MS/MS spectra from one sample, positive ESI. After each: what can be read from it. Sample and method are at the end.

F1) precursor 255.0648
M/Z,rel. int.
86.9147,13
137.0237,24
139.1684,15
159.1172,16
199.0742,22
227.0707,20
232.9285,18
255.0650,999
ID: Tentatively Daidzein, O=c1c(-c2ccc(O)cc2)coc2cc(O)ccc12 (C15H10O4, [M+H]+). RT 220 s.

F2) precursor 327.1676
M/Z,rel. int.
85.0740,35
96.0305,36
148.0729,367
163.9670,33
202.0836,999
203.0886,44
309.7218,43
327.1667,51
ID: Best ion formula, uncertain: C17H24N2NaO3+. Estimated probability 0.69. RT 220 s.
Annotated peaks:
- m/z 327.1667 C17H24N2NaO3+ precursor
- m/z 202.0836 C10H13NNaO2+
- m/z 148.0729 C7H11NNaO+

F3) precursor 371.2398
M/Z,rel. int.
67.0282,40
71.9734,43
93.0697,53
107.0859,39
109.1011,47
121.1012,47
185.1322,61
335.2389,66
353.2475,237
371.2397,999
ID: By mass alone: 121.1012 C9H13+, 109.1011 C8H13+, 107.0859 C8H11+, 93.0697 C7H9+. RT 220 s.

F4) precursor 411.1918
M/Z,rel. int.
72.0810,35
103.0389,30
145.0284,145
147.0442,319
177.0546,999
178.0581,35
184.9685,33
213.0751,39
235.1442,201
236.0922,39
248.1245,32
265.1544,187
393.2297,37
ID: [M+H]+ of C23H26N2O5, probably COc1cc(C=CC(=O)NCCCCNC(=O)C=Cc2ccc(O)cc2)ccc1O. Class: Cinnamic acids and derivatives. Estimated probability 0.71. RT 223 s.
Annotated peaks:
- m/z 265.1544 C14H21N2O3+
- m/z 235.1442 C13H19N2O2+ (*NCCCCNC(=O)C=Cc1ccc(O)cc1)
- m/z 177.0546 C10H9O3+ feruloyl acylium
- m/z 147.0442 C9H7O2+ coumaroyl acylium
- m/z 145.0284 C9H5O2+
Structure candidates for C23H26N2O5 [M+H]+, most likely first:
- COc1cc(C=CC(=O)NCCCCNC(=O)C=Cc2ccc(O)cc2)ccc1O 0.71
- Coumaroyl feruloylputrescine, COc1cc(C=CC(=O)N(CCCCN)C(=O)C=Cc2ccc(O)cc2)ccc1O 0.04
- other 0.25

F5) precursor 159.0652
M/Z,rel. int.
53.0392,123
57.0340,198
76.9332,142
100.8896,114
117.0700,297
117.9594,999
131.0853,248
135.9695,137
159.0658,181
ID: Reads as inorganic or metal-containing ion. This scan alone may not settle the call. Estimated probability 0.78. RT 225 s.

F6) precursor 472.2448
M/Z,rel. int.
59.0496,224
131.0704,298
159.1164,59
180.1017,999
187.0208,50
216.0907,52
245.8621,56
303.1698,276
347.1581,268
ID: By mass alone: 159.1164 C12H15+, 131.0704 C6H11O3+, 59.0496 C3H7O+. RT 226 s.

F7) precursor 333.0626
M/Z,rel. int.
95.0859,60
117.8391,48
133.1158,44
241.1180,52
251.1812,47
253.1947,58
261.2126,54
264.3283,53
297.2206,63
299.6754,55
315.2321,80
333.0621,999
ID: Composition C12H14N4NaO4S+; not identified further. This ion alone may not settle the call. RT 228 s.

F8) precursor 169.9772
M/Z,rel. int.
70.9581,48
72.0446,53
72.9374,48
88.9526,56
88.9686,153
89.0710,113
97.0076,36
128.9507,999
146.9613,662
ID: Reads as inorganic or metal-containing ion. Estimated probability 0.80. RT 228 s.

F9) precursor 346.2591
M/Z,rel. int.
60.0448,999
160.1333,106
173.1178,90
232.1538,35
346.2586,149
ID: Best ion formula, uncertain: C18H36NO5+. This scan alone may not settle the call. Estimated probability 0.86. RT 229 s.
Annotated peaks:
- m/z 346.2586 C18H36NO5+ precursor
- m/z 173.1178 C9H17O3+
- m/z 160.1333 C8H18NO2+
- m/z 60.0448 C2H6NO+

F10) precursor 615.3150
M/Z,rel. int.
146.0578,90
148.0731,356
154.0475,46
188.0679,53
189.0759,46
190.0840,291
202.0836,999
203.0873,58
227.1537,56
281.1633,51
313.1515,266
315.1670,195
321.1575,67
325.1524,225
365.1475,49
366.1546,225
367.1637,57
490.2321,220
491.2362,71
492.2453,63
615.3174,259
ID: Tentatively Urobilinogen, CCC1=C(C)C(Cc2[nH]c(Cc3[nH]c(CC4NC(=O)C(C)=C4CC)c(C)c3CCC(=O)O)c(CCC(=O)O)c2C)NC1=O (C33H44N4O6, [M+Na]+). Estimated probability 0.69. RT 232 s.
Annotated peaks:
- m/z 615.3174 C33H44N4NaO6+ precursor
- m/z 490.2321 C26H33N3NaO5+
- m/z 367.1637 C19H24N2NaO4+
- m/z 365.1475 C19H22N2NaO4+
- m/z 325.1524 C17H22N2NaO3+
- m/z 321.1575 C18H22N2NaO2+
- m/z 281.1633 C16H22N2NaO+
- m/z 227.1537 C15H19N2+
- m/z 202.0836 C10H13NNaO2+
- m/z 190.0840 C9H13NNaO2+
- m/z 189.0759 C8H13O5+
- m/z 188.0679 C9H11NNaO2+
- m/z 154.0475 C5H9NNaO3+
- m/z 148.0731 C7H11NNaO+
- m/z 146.0578 C7H9NNaO+
Structure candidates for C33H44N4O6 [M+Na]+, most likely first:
- Urobilinogen, CCC1=C(C)C(Cc2[nH]c(Cc3[nH]c(CC4NC(=O)C(C)=C4CC)c(C)c3CCC(=O)O)c(CCC(=O)O)c2C)NC1=O 0.69
- CCC1=C(C)C(Cc2[nH]c(Cc3[nH]c(CC4NC(=O)C(CC)=C4C)c(C)c3CCC(=O)O)c(CCC(=O)O)c2C)NC1=O 0.08
- other 0.23

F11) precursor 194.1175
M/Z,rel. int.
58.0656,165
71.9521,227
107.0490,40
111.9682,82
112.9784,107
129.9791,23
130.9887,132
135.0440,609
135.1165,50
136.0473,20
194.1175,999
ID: Ion C11H16NO2+, likely [M]+ of C11H16NO2; structure open. Estimated probability 0.81. RT 233 s.
Annotated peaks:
- m/z 194.1175 C11H16NO2+ precursor
- m/z 135.1165 C10H15+
- m/z 135.0440 C8H7O2+
- m/z 107.0490 C7H7O+
- m/z 58.0656 C3H8N+
Structure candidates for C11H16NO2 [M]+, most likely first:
- (4-carboxyphenyl)methyl-trimethylazanium, C[N+](C)(C)Cc1ccc(C(=O)O)cc1 0.48
- (3-carboxyphenyl)methyl-trimethylazanium, C[N+](C)(C)Cc1cccc(C(=O)O)c1 0.03
- other 0.49

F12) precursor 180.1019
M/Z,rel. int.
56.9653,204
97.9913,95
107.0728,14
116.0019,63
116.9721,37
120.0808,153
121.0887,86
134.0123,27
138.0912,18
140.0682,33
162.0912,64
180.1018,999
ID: Composition C10H14NO2+; not identified further. RT 235 s.

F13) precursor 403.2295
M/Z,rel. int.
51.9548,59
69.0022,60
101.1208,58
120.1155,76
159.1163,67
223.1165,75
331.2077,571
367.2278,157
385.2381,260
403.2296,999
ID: Best ion formula, uncertain: C18H36NaO8+. This scan alone may not settle the call. RT 236 s.

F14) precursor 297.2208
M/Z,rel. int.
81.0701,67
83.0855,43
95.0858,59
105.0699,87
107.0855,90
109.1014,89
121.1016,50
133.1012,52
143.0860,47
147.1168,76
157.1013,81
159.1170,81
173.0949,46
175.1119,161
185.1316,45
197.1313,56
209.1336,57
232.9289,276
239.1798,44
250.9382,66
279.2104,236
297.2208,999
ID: Composition C21H29O+; not identified further. Estimated probability 0.94. RT 239 s.
Annotated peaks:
- m/z 297.2208 C21H29O+ precursor
- m/z 279.2104 C21H27+
- m/z 239.1798 C18H23+
- m/z 209.1336 C16H17+
- m/z 185.1316 C14H17+
- m/z 175.1119 C12H15O+
- m/z 159.1170 C12H15+
- m/z 157.1013 C12H13+
- m/z 147.1168 C11H15+
- m/z 143.0860 C11H11+
- m/z 133.1012 C10H13+
- m/z 121.1016 C9H13+
- m/z 109.1014 C8H13+
- m/z 107.0855 C8H11+
- m/z 105.0699 C8H9+
- m/z 95.0858 C7H11+
- m/z 83.0855 C6H11+
- m/z 81.0701 C6H9+
Structure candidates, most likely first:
- Alfaxalone, CC(=O)C1CCC2C3CCC4CC(O)CCC4(C)C3C(=O)CC12C as [M+H-2H2O]+ 0.26
- CC(O)C1CCC2C3=CC=C4CC(O)CC(O)C4(C)C3CCC21C as [M+H-2H2O]+ 0.18
- CC(O)C1=CCC2C3CC=C4C(O)C(O)CCC4(C)C3CCC12C as [M+H-2H2O]+ 0.09
- 16-Dehydropregnenolone, CC(=O)C1=CCC2C3CC=C4CC(O)CCC4(C)C3CCC12C as [M+H-H2O]+ 0.08
- CC(=O)C1CCC2C3=CC=C4C=CCCC4(C)C3CCC12C as [M+H]+ 0.06
- other 0.33

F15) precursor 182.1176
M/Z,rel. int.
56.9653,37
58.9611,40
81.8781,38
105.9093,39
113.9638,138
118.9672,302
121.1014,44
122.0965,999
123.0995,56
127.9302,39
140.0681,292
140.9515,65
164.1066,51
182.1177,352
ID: Ion C10H16NO2+, likely [M+H]+ of C10H15NO2; structure open. This scan alone may not settle the call. Estimated probability 0.91. RT 247 s.
Annotated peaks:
- m/z 182.1177 C10H16NO2+ precursor
- m/z 164.1066 C10H14NO+
- m/z 122.0965 C8H12N+
- m/z 121.1014 C9H13+

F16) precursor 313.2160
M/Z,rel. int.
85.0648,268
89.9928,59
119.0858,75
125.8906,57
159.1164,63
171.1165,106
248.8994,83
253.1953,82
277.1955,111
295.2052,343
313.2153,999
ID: Tentatively 6beta-hydroxyprogesterone, CC(=O)C1CCC2C3CC(O)C4=CC(=O)CCC4(C)C3CCC12C (C21H30O3, [M+H-H2O]+). Class: Steroids and steroid derivatives. Estimated probability 0.54. RT 248 s.
Annotated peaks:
- m/z 313.2153 C21H29O2+ precursor
- m/z 295.2052 C21H27O+
- m/z 277.1955 C21H25+
- m/z 253.1953 C19H25+
- m/z 171.1165 C13H15+
- m/z 159.1164 C12H15+
- m/z 119.0858 C9H11+
- m/z 85.0648 C5H9O+
Structure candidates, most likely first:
- 6beta-hydroxyprogesterone, CC(=O)C1CCC2C3CC(O)C4=CC(=O)CCC4(C)C3CCC12C as [M+H-H2O]+ 0.54
- dydrogesterone, CC(=O)C1CCC2C3C=CC4=CC(=O)CCC4(C)C3CCC12C as [M+H]+ 0.11
- other 0.35

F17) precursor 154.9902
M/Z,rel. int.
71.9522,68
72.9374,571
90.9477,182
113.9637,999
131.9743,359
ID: Reads as inorganic or metal-containing ion. Estimated probability 0.80. RT 249 s.

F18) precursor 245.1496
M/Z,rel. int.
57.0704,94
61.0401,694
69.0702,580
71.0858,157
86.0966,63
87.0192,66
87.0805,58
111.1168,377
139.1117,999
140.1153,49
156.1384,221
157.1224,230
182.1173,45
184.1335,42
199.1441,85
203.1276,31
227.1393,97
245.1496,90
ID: Tentatively 2-(carbamoylcarbamoyl)-2-ethyl-3-methylhexanoic acid, CCCC(C)C(CC)(C(=O)O)C(=O)NC(N)=O (C11H20N2O4, [M+H]+). Class: Carboxylic acids and derivatives. Estimated probability 0.67. RT 252 s.
Annotated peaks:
- m/z 245.1496 C11H21N2O4+ precursor
- m/z 227.1393 C11H19N2O3+
- m/z 199.1441 C10H19N2O2+
- m/z 184.1335 C10H18NO2+
- m/z 182.1173 C10H16NO2+
- m/z 157.1224 C9H17O2+
- m/z 156.1384 C9H18NO+
- m/z 139.1117 C9H15O+
- m/z 111.1168 C8H15+
- m/z 87.0805 C5H11O+
- m/z 87.0192 C2H3N2O2+
- m/z 86.0966 C5H12N+
- m/z 71.0858 C5H11+
- m/z 69.0702 C5H9+
- m/z 57.0704 C4H9+
Structure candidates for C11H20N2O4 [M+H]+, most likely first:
- 2-(carbamoylcarbamoyl)-2-ethyl-3-methylhexanoic acid, CCCC(C)C(CC)(C(=O)O)C(=O)NC(N)=O 0.67
- other 0.33

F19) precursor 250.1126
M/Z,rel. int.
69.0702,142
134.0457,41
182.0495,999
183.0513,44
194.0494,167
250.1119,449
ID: Tentatively N-(3-methylbut-2-enyl)-2-methylsulfanyl-7H-purin-6-amine, CSc1nc(NCC=C(C)C)c2[nH]cnc2n1 (C11H15N5S, [M+H]+). Estimated probability 0.62. RT 252 s.
Annotated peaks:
- m/z 250.1119 C11H16N5S+ precursor
- m/z 194.0494 C7H8N5S+
- m/z 182.0495 C6H8N5S+
- m/z 134.0457 C5H4N5+
- m/z 69.0702 C5H9+
Structure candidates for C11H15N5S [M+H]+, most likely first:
- N-(3-methylbut-2-enyl)-2-methylsulfanyl-7H-purin-6-amine, CSc1nc(NCC=C(C)C)c2[nH]cnc2n1 0.62
- other 0.38

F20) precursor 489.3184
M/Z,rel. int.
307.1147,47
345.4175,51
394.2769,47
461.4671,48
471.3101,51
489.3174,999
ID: Best ion formula, uncertain: C27H46NaO6+. RT 252 s.

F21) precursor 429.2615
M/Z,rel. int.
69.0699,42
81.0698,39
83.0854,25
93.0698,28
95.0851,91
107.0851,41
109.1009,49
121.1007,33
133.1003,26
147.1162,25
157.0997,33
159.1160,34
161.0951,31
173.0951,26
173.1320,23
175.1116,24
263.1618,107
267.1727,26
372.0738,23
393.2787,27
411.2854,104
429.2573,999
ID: By mass alone: 173.1320 C13H17+, 121.1007 C9H13+, 109.1009 C8H13+, 107.0851 C8H11+, 95.0851 C7H11+, 93.0698 C7H9+, 83.0854 C6H11+, 81.0698 C6H9+, 69.0699 C5H9+. RT 254 s.

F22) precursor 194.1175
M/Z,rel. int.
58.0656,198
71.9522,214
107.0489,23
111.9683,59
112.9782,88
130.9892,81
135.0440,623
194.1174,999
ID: Ion C11H16NO2+, likely [M]+ of C11H16NO2; structure open. Estimated probability 0.81. RT 254 s.
Annotated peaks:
- m/z 194.1174 C11H16NO2+ precursor
- m/z 135.0440 C8H7O2+
- m/z 58.0656 C3H8N+
Structure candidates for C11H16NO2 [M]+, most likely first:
- (4-carboxyphenyl)methyl-trimethylazanium, C[N+](C)(C)Cc1ccc(C(=O)O)cc1 0.48
- (3-carboxyphenyl)methyl-trimethylazanium, C[N+](C)(C)Cc1cccc(C(=O)O)c1 0.03
- other 0.49

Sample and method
Source: Rattus
Mass spectrometer: Q Exactive
Study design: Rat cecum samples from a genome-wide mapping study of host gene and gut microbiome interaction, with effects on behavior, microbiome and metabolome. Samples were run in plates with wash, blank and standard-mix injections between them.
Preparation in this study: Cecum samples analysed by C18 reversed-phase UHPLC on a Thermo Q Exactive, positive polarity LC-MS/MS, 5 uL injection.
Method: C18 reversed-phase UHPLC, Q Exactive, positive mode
Material: cecum
Dataset: SEED - Rat Cecum
